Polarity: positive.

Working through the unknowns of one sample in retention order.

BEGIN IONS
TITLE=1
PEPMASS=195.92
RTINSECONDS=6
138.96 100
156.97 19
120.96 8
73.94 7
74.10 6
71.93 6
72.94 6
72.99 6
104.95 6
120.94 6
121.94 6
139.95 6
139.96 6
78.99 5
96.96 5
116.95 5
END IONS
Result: Likely inorganic or metal-containing ion. Estimated probability 0.80.

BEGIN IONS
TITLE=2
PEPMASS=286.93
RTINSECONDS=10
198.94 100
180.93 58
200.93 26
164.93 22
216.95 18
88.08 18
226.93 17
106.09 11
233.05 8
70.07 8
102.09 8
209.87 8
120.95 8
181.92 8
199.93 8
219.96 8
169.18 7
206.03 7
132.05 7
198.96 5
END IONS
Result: Likely inorganic or metal-containing ion. Estimated probability 0.80.

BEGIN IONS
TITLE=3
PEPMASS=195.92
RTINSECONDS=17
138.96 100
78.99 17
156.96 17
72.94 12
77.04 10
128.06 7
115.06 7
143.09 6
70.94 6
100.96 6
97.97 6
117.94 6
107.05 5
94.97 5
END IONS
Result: Likely inorganic or metal-containing ion. Estimated probability 0.80.
